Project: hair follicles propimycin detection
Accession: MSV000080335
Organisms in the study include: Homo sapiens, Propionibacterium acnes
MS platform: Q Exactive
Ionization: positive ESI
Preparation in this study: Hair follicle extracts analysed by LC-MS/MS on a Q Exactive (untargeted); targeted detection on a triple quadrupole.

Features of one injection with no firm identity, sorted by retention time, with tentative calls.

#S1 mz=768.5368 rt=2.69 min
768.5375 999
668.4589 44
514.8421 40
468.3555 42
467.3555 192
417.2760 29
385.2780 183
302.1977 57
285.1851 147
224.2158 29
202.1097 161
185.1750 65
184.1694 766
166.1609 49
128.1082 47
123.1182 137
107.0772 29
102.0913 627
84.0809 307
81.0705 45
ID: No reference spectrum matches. No confident formula. Fragments with one fitting formula: 84.0809 C5H10N+, 81.0705 C6H9+.

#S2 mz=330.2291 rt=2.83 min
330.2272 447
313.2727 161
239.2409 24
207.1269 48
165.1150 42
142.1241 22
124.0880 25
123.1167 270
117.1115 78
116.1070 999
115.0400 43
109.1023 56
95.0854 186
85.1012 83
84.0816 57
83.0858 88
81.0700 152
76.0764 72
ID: Tentative composition C17H32NO5+. A better scan would help confirm this.
Annotated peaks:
- m/z 76.0764 C3H10NO+
- m/z 81.0700 C6H9+
- m/z 83.0858 C6H11+
- m/z 84.0816 C5H10N+
- m/z 85.1012 C6H13+
- m/z 95.0854 C7H11+
- m/z 115.0400 C5H7O3+
- m/z 116.1070 C6H14NO+
- m/z 330.2272 C17H32NO5+ precursor

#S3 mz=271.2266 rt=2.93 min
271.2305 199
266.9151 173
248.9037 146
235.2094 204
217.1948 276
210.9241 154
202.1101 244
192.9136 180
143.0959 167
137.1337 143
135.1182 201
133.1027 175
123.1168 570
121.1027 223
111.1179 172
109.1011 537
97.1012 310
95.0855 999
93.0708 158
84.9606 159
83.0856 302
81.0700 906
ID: Likely formula C16H30O3 ([M+H]+, ion C16H31O3+).
Annotated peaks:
- m/z 81.0700 C6H9+
- m/z 83.0856 C6H11+
- m/z 93.0708 C7H9+
- m/z 95.0855 C7H11+
- m/z 97.1012 C7H13+
- m/z 109.1011 C8H13+
- m/z 217.1948 C16H25+ (loss of 3 H2O)

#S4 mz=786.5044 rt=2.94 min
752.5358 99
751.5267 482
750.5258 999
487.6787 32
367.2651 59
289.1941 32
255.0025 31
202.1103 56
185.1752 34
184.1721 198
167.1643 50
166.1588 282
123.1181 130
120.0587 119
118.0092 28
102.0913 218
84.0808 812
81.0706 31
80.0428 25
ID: Tentative composition C34H76NO18+. Another ion of the same compound would help confirm this. Much of the strong signal is not assigned to this ion.

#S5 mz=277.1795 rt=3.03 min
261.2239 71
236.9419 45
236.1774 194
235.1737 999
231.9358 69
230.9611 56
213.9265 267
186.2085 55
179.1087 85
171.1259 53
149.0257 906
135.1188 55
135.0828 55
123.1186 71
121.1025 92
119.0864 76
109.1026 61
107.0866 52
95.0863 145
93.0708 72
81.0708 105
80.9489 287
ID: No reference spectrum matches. No confident formula. Fragments with one fitting formula: 119.0864 C9H11+, 95.0863 C7H11+, 93.0708 C7H9+, 81.0708 C6H9+.

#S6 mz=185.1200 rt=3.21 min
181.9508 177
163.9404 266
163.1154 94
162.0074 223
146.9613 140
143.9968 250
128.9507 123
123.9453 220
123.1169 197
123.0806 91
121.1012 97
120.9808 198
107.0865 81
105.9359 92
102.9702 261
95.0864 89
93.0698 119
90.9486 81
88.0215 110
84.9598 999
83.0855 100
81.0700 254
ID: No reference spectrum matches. No confident formula. Fragments with one fitting formula: 107.0865 C8H11+, 95.0864 C7H11+.

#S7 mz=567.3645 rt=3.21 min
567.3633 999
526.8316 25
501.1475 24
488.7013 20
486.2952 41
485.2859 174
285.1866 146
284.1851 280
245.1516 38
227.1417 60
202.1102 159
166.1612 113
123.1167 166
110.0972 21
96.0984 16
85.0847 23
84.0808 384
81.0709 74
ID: Possibly a dimer of the ion at 284.1851. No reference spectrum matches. No confident formula. Fragments with one fitting formula: 110.0972 C7H12N+, 84.0808 C5H10N+.

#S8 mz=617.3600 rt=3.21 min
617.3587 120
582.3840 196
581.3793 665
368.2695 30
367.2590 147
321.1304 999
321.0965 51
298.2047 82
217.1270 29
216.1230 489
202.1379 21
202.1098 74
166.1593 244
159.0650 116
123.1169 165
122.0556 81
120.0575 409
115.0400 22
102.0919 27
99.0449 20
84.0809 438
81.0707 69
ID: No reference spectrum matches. No confident formula. Fragments with one fitting formula: 166.1593 C11H20N+, 84.0809 C5H10N+, 81.0707 C6H9+.

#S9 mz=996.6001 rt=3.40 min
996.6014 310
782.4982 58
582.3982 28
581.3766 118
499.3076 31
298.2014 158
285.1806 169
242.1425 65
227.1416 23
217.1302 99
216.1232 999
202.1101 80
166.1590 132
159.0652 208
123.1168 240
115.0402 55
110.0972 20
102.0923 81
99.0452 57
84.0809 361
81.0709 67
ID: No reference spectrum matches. No confident formula. Fragments with one fitting formula: 166.1590 C11H20N+, 84.0809 C5H10N+.

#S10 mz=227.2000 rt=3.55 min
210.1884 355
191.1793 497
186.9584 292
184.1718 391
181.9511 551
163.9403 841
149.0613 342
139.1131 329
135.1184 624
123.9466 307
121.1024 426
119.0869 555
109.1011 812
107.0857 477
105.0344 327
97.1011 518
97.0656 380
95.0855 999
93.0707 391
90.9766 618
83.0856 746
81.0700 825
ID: Likely formula C14H26O2 ([M+H]+, ion C14H27O2+).

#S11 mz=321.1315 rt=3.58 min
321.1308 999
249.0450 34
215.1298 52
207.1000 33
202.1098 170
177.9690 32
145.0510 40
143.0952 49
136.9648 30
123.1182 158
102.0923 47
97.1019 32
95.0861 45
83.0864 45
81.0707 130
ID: Tentative composition C15H22NaO6+. Another ion of the same compound would help confirm this.

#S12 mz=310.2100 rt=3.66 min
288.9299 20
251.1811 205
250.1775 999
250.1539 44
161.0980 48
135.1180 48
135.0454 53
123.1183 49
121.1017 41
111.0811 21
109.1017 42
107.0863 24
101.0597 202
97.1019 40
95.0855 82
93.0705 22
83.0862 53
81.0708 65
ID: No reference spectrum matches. No confident formula. Fragments with one fitting formula: 95.0855 C7H11+, 83.0862 C6H11+, 81.0708 C6H9+.

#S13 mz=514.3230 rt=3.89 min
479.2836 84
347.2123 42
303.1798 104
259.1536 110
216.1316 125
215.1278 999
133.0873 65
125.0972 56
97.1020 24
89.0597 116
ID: Likely formula C23H44O11 ([M+NH4]+, ion C23H48NO11+).
Annotated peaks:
- m/z 89.0597 C4H9O2+
- m/z 215.1278 C11H19O4+
- m/z 259.1536 C13H23O5+
- m/z 479.2836 C23H43O10+ (loss of H2O + NH3)
Ranked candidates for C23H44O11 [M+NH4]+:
- O=C(O)CCCCCCCC(=O)OCCOCCOCCOCCOCCOCCOCCO (in silico): 0.15
- O=C(CCCCCCCC(=O)OCCOCCOCCOCCO)OCCOCCOCCO (in silico): 0.07
- something else: 0.78

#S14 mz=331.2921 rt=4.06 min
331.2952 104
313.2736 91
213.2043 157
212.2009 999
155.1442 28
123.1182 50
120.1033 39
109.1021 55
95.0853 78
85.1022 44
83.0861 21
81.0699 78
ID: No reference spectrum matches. No confident formula. Fragments with one fitting formula: 95.0853 C7H11+, 81.0699 C6H9+.

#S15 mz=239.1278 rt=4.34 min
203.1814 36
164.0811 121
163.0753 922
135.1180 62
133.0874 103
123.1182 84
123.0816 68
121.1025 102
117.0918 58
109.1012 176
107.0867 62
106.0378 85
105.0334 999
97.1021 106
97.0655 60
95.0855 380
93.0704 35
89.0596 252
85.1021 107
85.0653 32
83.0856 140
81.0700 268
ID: Likely formula C13H18O4 ([M+H]+, ion C13H19O4+). Class: Benzene and substituted derivatives.
Annotated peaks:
- m/z 81.0700 C6H9+
- m/z 83.0856 C6H11+
- m/z 85.1021 C6H13+
- m/z 89.0596 C4H9O2+
- m/z 95.0855 C7H11+
- m/z 97.0655 C6H9O+
- m/z 97.1021 C7H13+
- m/z 105.0334 C7H5O+
- m/z 109.1012 C8H13+
- m/z 117.0918 C6H13O2+
- m/z 163.0753 C10H11O2+ (loss of C3H8O2)
Ranked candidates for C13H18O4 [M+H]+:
- 1-(2-hydroxypropoxy)propan-2-yl benzoate, CC(O)COCC(C)OC(=O)c1ccccc1: 0.14
- [(4S,5S)-4,5-dihydroxyhexan-2-yl] benzoate, CC(CC(O)C(C)O)OC(=O)c1ccccc1: 0.05
- something else: 0.81

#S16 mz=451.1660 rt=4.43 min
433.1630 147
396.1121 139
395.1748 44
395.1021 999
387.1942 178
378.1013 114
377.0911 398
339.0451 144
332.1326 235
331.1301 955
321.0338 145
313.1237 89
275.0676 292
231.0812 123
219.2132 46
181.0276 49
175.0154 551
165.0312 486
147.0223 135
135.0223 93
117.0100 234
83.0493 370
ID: Tentative composition C19H33O8P2+.
Annotated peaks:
- m/z 83.0493 C5H7O+
- m/z 165.0312 C5H10O4P+
- m/z 175.0154 C6H8O4P+
- m/z 231.0812 C17H11O+
- m/z 377.0911 C15H23O7P2+ (loss of C4H10O)
- m/z 378.1013 C15H24O7P2+•
- m/z 395.1021 C15H25O8P2+ (loss of C4H8)
- m/z 395.1748 C17H33O6P2+ (loss of C2O2)

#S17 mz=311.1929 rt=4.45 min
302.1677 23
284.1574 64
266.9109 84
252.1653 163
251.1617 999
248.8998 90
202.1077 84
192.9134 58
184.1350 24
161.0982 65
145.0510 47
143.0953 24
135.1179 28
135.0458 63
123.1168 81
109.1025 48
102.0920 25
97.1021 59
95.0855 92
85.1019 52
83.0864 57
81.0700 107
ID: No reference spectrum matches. No confident formula. Fragments with one fitting formula: 95.0855 C7H11+, 85.1019 C6H13+, 83.0864 C6H11+, 81.0700 C6H9+.

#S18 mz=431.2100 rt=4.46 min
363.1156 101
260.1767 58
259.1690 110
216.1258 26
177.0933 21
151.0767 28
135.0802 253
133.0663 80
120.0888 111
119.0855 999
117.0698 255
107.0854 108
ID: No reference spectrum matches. No confident formula. Fragments with one fitting formula: 119.0855 C9H11+, 117.0698 C9H9+, 107.0854 C8H11+.

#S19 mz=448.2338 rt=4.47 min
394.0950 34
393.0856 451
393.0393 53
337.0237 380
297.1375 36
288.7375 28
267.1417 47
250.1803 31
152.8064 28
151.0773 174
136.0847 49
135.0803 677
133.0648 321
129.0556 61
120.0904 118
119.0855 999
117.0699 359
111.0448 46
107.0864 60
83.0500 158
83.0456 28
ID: Tentative composition C24H34NO7+.
Annotated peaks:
- m/z 83.0500 C5H7O+
- m/z 107.0864 C8H11+
- m/z 111.0448 C6H7O2+
- m/z 117.0699 C9H9+
- m/z 119.0855 C9H11+
- m/z 129.0556 C6H9O3+
- m/z 133.0648 C9H9O+
- m/z 135.0803 C9H11O+

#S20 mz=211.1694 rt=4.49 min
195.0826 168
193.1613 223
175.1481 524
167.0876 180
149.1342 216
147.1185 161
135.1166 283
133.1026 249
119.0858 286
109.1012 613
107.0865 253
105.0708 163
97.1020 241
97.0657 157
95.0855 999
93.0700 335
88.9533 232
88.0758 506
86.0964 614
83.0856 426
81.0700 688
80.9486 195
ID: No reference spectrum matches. No confident formula. Precursor loses 2 H2O to 175.1481. Fragments with one fitting formula: 109.1012 C8H13+, 97.1020 C7H13+, 97.0657 C6H9O+, 95.0855 C7H11+, 93.0700 C7H9+, 83.0856 C6H11+, 81.0700 C6H9+.

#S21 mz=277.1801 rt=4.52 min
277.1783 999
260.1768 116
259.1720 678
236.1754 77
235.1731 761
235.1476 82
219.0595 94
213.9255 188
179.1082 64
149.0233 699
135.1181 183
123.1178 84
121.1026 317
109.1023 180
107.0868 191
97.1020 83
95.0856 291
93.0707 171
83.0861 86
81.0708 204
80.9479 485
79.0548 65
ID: Tentative composition C17H25O3+.

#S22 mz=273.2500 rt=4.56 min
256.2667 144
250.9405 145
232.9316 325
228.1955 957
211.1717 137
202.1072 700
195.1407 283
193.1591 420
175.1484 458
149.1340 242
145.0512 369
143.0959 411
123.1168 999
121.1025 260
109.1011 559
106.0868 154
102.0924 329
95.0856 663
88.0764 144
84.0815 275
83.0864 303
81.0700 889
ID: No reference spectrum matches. No confident formula.
